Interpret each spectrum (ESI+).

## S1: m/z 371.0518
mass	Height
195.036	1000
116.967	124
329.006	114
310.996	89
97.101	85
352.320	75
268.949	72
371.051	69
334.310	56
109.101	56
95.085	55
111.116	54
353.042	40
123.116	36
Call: Likely metal adduct ion. A better scan would help confirm this. Estimated probability 0.76. RT = 1996 s

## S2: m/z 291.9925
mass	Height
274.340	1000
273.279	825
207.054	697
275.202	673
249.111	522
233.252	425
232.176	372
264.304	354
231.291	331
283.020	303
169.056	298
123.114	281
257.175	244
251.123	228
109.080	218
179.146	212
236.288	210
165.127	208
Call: Formula: undetermined. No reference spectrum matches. RT = 1861 s

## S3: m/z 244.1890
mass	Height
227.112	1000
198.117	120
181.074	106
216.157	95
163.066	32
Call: Tentative composition C13H26NO3+. A better scan would help confirm this. Much of the strong signal is not assigned to this ion. RT = 1681 s

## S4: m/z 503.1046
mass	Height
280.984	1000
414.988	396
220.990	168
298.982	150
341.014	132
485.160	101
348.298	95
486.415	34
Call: Likely siloxane background ion. A better scan would help confirm this. Estimated probability 0.93. RT = 2029 s

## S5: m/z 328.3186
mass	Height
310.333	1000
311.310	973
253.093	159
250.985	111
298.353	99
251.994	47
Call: Tentative composition C20H42NO2+. Much of the strong signal is not assigned to this ion. RT = 1725 s

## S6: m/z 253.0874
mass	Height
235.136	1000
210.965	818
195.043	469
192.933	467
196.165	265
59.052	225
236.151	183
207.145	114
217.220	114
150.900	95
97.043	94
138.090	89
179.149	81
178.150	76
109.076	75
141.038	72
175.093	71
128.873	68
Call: Formula: undetermined. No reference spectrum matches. RT = 1795 s

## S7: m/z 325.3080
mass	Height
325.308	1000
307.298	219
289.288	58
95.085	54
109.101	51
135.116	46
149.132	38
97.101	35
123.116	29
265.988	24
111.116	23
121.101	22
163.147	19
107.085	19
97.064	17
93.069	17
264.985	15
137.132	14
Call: Ion C21H41O2+, likely [M+H]+ of C21H40O2; structure open. Estimated probability 0.93. RT = 2041 s.
Assigned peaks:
- 93.069 = C7H9+
- 95.085 = C7H11+
- 97.064 = C6H9O+
- 97.101 = C7H13+
- 107.085 = C8H11+
- 109.101 = C8H13+
- 111.116 = C8H15+
- 121.101 = C9H13+
- 123.116 = C9H15+
- 135.116 = C10H15+
- 137.132 = C10H17+
- 149.132 = C11H17+
- 163.147 = C12H19+
- 289.288 = C21H37+ (2 H2O lost)
- 307.298 = C21H39O+ (H2O lost)
- 325.308 = C21H41O2+ precursor

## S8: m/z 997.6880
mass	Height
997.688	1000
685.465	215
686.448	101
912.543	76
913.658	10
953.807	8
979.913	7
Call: Tentative composition C57H98NaO12+. RT = 2167 s.
Assigned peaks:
- 685.465 = C41H65O8+
- 997.688 = C57H98NaO12+ precursor

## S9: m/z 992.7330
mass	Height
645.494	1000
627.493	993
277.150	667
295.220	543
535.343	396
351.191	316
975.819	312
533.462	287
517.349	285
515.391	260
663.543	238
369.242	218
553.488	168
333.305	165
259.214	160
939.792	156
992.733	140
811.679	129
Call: Tentative composition C57H102NO12+. RT = 2120 s

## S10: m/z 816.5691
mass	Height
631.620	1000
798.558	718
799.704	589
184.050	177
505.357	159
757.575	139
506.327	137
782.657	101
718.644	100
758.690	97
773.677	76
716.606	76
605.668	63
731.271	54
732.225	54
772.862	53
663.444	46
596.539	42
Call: Tentative composition C44H83NO10P+. A better scan would help confirm this. RT = 2193 s

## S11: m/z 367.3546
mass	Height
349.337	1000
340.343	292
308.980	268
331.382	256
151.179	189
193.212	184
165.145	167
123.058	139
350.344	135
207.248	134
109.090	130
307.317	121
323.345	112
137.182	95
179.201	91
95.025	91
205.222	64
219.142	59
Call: Tentative composition C24H47O2+. Much of the strong signal is not assigned to this ion. RT = 1676 s

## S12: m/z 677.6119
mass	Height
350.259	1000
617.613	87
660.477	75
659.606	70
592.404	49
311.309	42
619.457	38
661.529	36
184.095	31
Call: Tentative composition C40H82N2NaO4+. Another ion of the same compound would help confirm this. RT = 1708 s

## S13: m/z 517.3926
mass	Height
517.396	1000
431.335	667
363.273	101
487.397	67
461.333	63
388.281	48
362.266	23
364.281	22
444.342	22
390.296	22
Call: Tentative formulas, best first: C26H53N4O6+, score 0.79. Top candidate: [M+H]+ of C26H52N4O6. If C26H53N4O6+: assigned ions: 461.333 C22H45N4O6+, 363.273 C19H39O6+. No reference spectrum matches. RT = 2106 s

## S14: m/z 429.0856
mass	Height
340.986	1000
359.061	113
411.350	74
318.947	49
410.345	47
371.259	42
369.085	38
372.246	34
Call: Likely siloxane background ion. A better scan would help confirm this. Estimated probability 0.93. RT = 1700 s

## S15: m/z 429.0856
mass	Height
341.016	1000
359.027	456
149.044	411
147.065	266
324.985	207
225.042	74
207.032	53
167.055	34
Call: Likely siloxane background ion. Estimated probability 0.95. RT = 1836 s

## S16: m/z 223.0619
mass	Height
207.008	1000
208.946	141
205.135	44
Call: Likely siloxane background ion. A better scan would help confirm this. Estimated probability 0.93. RT = 1827 s

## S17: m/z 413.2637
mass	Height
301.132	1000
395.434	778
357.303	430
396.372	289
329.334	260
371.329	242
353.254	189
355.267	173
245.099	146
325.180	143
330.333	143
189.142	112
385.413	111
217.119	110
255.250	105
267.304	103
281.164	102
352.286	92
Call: Ion formula C24H38NaO4+; adduct and structure open. A better scan would help confirm this. RT = 1913 s

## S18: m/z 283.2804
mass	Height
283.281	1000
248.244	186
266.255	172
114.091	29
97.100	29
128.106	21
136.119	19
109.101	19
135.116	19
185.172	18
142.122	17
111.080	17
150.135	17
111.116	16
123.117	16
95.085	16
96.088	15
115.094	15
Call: Ion formula C18H36NO+; adduct and structure open. What was isolated is the M+1 isotope of that ion. RT = 1698 s

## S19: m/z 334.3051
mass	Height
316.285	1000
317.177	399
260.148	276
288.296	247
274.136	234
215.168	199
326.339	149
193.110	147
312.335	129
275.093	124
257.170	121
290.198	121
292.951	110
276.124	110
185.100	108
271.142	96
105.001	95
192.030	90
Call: Tentative composition C20H41NNaO+. Another ion of the same compound would help confirm this. Much of the strong signal is not assigned to this ion. RT = 2183 s

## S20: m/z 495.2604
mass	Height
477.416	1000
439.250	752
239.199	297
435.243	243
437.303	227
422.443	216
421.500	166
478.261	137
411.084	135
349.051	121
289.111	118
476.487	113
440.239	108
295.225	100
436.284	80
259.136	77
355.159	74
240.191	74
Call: Tentative composition C28H41NaO4P+. Another ion of the same compound would help confirm this. RT = 1738 s

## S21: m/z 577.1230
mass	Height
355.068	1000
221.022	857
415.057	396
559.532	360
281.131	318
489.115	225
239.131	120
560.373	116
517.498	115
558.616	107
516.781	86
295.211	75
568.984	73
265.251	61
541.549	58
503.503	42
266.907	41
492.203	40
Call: Likely siloxane background ion. A better scan would help confirm this. Estimated probability 0.93. RT = 1862 s

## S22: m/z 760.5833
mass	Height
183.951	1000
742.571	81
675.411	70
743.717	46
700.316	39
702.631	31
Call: Tentative composition C42H83NO8P+. A better scan would help confirm this. Much of the strong signal is not assigned to this ion. RT = 1896 s

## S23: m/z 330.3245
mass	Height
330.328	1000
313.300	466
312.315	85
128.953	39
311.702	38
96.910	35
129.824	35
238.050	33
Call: Mass differences fit NH3 to 313.300, H2O to 312.315. Formula: undetermined. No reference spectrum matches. RT = 1689 s

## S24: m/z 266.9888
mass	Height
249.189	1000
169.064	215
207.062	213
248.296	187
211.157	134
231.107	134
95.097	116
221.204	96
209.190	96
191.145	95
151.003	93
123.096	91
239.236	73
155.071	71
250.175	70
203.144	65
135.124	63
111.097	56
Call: Likely inorganic or metal-containing ion. A better scan would help confirm this. Estimated probability 0.78. RT = 2148 s

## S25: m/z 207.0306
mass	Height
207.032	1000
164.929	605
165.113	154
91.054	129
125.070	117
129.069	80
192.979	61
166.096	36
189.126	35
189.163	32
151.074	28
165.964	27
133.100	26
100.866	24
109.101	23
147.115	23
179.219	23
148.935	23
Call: Small ions: 91.054 C7H7+. Formula: undetermined. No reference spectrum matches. RT = 1869 s

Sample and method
Sample origin: Homo sapiens
Acquired on: LTQ Orbitrap Velos
Preparation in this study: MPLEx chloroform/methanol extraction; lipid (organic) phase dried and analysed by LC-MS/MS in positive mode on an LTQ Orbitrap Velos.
Sample metadata: material: Calu-3 2B4 cells; method: lipidomics, positive mode; time: 0 hours; treatment: MERS-CoV expressing RFP infection
Title: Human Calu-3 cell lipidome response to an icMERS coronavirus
